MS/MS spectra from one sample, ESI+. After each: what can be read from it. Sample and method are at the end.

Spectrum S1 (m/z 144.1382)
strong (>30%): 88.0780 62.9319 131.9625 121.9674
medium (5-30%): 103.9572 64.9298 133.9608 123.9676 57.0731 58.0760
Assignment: Best ion formula, uncertain: C8H18NO+. This scan alone may not settle the call. Some main peaks are unassigned, so the spectrum may be mixed. Eluted at 13.1 min.

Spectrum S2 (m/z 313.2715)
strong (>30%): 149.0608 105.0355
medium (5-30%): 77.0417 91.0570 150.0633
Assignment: Ion formula C19H37O3+; adduct and structure open. This ion alone may not settle the call. Eluted at 10.1 min.

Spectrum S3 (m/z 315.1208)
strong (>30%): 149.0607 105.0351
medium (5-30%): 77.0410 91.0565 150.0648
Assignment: Likely Diethylene glycol dibenzoate, O=C(OCCOCCOC(=O)c1ccccc1)c1ccccc1 or a close isomer (C18H18O5, [M+H]+). Eluted at 14.6 min.
Fragment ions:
m/z 105.0351 C7H5O+
m/z 149.0607 C9H9O2+
Structure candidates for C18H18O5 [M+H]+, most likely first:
Diethylene glycol dibenzoate, O=C(OCCOCCOC(=O)c1ccccc1)c1ccccc1: 0.41
something else: 0.59

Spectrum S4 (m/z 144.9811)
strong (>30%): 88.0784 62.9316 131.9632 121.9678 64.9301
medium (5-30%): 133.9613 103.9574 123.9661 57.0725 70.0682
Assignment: Likely inorganic or metal-containing ion. This scan alone may not settle the call. Eluted at 12.1 min.

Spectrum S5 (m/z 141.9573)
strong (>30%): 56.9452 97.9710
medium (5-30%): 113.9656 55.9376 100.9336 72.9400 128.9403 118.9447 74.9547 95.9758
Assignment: Likely inorganic or metal-containing ion. Eluted at 15.0 min.

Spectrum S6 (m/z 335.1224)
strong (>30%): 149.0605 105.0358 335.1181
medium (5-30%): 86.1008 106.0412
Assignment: Likely formula C19H20O4 ([M+Na]+, ion C19H20NaO4+). This ion alone may not settle the call. Eluted at 8.7 min.
Fragment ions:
m/z 149.0605 C9H9O2+

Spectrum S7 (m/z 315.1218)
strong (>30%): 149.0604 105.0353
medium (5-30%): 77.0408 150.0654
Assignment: Likely Diethylene glycol dibenzoate, O=C(OCCOCCOC(=O)c1ccccc1)c1ccccc1 (C18H18O5, [M+H]+). This scan alone may not settle the call. Eluted at 10.6 min.
Fragment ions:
m/z 149.0604 C9H9O2+ (piece *CCOC(=O)c1ccccc1)
Structure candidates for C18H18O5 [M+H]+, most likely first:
Diethylene glycol dibenzoate, O=C(OCCOCCOC(=O)c1ccccc1)c1ccccc1: 0.83
something else: 0.17

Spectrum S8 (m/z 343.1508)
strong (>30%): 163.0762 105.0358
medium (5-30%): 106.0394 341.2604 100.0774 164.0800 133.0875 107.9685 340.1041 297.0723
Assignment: Low-mass fragments fit 133.0875 C6H13O3+, 100.0774 C5H10NO+. Eluted at 14.0 min.

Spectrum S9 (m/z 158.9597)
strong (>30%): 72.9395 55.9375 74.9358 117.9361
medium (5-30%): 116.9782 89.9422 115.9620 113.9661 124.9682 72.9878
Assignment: Likely inorganic or metal-containing ion. Eluted at 14.9 min.

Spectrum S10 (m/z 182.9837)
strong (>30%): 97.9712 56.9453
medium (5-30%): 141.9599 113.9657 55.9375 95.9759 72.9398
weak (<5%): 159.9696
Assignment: Likely iron adduct ion: FeC5H7N2O2+. Eluted at 15.1 min.

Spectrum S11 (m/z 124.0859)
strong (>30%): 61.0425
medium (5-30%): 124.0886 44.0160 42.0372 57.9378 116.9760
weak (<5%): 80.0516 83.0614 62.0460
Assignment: Likely formula C6H9N3 ([M+H]+, ion C6H10N3+). Some main peaks are unassigned, so the spectrum may be mixed. Eluted at 10.2 min.

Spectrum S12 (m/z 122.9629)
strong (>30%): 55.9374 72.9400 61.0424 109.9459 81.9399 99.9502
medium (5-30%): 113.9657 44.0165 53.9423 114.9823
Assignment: Likely inorganic or metal-containing ion. Eluted at 15.1 min.

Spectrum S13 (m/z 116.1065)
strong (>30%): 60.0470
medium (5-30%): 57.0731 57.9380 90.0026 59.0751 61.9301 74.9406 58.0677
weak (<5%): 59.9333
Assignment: Ion formula C6H14NO+; adduct and structure open. This scan alone may not settle the call. Some main peaks are unassigned, so the spectrum may be mixed. Eluted at 11.1 min.

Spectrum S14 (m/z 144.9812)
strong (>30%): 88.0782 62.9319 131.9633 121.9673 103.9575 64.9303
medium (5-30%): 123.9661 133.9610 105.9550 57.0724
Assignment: Likely inorganic or metal-containing ion. Eluted at 14.3 min.

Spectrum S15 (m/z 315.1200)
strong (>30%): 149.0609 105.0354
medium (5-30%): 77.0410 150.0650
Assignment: Likely Diethylene glycol dibenzoate, O=C(OCCOCCOC(=O)c1ccccc1)c1ccccc1 (C18H18O5, [M+H]+). This scan alone may not settle the call. Eluted at 11.0 min.
Fragment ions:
m/z 149.0609 C9H9O2+ (piece *CCOC(=O)c1ccccc1)
Structure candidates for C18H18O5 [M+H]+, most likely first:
Diethylene glycol dibenzoate, O=C(OCCOCCOC(=O)c1ccccc1)c1ccccc1: 0.81
something else: 0.19

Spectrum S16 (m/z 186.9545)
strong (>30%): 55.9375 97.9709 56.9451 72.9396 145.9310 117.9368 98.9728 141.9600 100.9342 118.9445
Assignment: Likely inorganic or metal-containing ion. Eluted at 15.1 min.

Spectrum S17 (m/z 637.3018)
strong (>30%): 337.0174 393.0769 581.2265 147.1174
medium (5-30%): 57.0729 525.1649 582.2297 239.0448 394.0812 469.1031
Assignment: Best ion formula, uncertain: C33H51O8P2+. This scan alone may not settle the call. Eluted at 10.1 min.

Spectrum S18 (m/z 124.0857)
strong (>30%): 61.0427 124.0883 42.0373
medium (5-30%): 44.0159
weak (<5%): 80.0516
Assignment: Likely formula C6H9N3 ([M+H]+, ion C6H10N3+). Some main peaks are unassigned, so the spectrum may be mixed. Eluted at 10.8 min.

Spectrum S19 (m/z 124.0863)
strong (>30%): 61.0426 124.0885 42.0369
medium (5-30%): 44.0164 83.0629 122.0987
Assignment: Likely formula C6H9N3 ([M+H]+, ion C6H10N3+). Some main peaks are unassigned, so the spectrum may be mixed. Eluted at 11.3 min.

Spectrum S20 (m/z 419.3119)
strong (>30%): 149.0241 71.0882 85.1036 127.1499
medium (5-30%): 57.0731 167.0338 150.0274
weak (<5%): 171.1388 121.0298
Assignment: [M+H]+ of C26H42O4; a weak lead is Diisononyl phthalate, CC(C)CCCCCCOC(=O)c1ccccc1C(=O)OCCCCCCC(C)C or something close to it. This scan alone may not settle the call. Eluted at 11.4 min.
Fragment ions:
m/z 121.0298 C7H5O2+
m/z 127.1499 C9H19+
m/z 149.0241 C8H5O3+
m/z 167.0338 C8H7O4+
m/z 171.1388 C10H19O2+
Structure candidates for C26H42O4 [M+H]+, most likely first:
Diisononyl phthalate, CC(C)CCCCCCOC(=O)c1ccccc1C(=O)OCCCCCCC(C)C: 0.54
Bis(3,5,5-trimethylhexyl) phthalate, CC(CCOC(=O)c1ccccc1C(=O)OCCC(C)CC(C)(C)C)CC(C)(C)C: 0.05
bis(2,4-dimethylheptyl) benzene-1,2-dicarboxylate, CCCC(C)CC(C)COC(=O)c1ccccc1C(=O)OCC(C)CC(C)CCC: 0.03
something else: 0.38

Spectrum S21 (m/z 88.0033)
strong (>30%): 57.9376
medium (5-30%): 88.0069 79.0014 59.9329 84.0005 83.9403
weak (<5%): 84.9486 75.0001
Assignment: Likely inorganic or metal-containing ion. Eluted at 14.7 min.

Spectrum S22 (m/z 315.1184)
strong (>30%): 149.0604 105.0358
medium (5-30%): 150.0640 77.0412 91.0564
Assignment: Likely Diethylene glycol dibenzoate, O=C(OCCOCCOC(=O)c1ccccc1)c1ccccc1 (C18H18O5, [M+H]+). This scan alone may not settle the call. Eluted at 10.4 min.
Fragment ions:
m/z 149.0604 C9H9O2+ (piece *CCOC(=O)c1ccccc1)
Structure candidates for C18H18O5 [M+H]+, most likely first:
Diethylene glycol dibenzoate, O=C(OCCOCCOC(=O)c1ccccc1)c1ccccc1: 0.80
something else: 0.20

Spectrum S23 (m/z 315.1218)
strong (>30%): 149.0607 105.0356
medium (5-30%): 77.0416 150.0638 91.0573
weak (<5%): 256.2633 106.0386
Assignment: [M+H]+ of C18H18O5; best candidate, uncertain: Diethylene glycol dibenzoate, O=C(OCCOCCOC(=O)c1ccccc1)c1ccccc1. This scan alone may not settle the call. Eluted at 9.9 min.
Fragment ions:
m/z 149.0607 C9H9O2+
Structure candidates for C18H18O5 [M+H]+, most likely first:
Diethylene glycol dibenzoate, O=C(OCCOCCOC(=O)c1ccccc1)c1ccccc1: 0.67
something else: 0.33

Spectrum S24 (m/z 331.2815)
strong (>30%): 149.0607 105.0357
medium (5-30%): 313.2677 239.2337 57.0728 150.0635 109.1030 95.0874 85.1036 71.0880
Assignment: Ion formula C19H39O4+; adduct and structure open. This scan alone may not settle the call. Eluted at 10.1 min.

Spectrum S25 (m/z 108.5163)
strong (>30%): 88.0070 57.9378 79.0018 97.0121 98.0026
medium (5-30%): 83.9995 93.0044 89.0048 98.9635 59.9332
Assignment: Likely inorganic or metal-containing ion. This scan alone may not settle the call. Eluted at 14.7 min.

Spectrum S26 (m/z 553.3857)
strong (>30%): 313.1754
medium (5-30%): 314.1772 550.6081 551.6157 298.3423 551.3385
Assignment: Best ion formula, uncertain: C30H58NaO5S+. This scan alone may not settle the call. Eluted at 11.9 min.

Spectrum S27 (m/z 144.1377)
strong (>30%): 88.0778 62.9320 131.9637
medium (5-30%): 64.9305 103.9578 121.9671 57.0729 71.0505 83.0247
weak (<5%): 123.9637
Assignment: Best ion formula, uncertain: C8H18NO+. Some main peaks are unassigned, so the spectrum may be mixed. Eluted at 11.3 min.

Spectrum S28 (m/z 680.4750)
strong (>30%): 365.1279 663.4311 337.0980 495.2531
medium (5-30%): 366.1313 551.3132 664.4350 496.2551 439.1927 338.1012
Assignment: Best ion formula, uncertain: C42H67NO4P+. This scan alone may not settle the call. Eluted at 12.8 min.

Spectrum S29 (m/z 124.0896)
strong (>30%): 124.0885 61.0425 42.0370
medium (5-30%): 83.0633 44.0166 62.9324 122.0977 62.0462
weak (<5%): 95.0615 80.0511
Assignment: Low-mass fragments fit 95.0615 C5H7N2+. Eluted at 12.3 min.

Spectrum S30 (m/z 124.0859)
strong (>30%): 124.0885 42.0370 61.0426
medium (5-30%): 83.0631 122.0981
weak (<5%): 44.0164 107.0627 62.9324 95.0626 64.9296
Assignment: Likely formula C6H9N3 ([M+H]+, ion C6H10N3+). Eluted at 13.9 min.

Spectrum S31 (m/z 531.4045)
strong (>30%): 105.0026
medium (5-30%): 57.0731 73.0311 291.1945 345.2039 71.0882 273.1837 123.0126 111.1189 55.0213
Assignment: Ion formula C30H59O5S+; adduct and structure open. This scan alone may not settle the call. Some main peaks are unassigned, so the spectrum may be mixed. Eluted at 11.9 min.

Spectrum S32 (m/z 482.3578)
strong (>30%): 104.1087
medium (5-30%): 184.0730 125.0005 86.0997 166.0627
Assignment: Ion formula C24H53NO6P+; adduct and structure open. This scan alone may not settle the call. Some main peaks are unassigned, so the spectrum may be mixed. Eluted at 8.9 min.

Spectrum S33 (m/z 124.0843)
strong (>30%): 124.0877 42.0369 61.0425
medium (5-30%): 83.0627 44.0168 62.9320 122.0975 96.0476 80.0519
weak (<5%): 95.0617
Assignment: Unknown. Eluted at 13.0 min.

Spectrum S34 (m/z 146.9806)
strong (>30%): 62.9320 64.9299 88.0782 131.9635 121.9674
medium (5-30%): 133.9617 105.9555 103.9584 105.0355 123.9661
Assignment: Likely inorganic or metal-containing ion. Eluted at 14.0 min.

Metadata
Source: Mus musculus
Instrument: impact II
Preparation in this study: 10 mg tissue extracted with acetonitrile:methanol:water 2:2:1, dried, resuspended in acetonitrile-water 1:1; RP C18 UHPLC (BEH C18) on Bruker Impact II QTOF, positive mode.
Method: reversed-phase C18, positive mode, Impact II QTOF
Data set: Analysis of dietary 13C6 isotope tracing through untargeted metabolomics - Reversephasepositive part
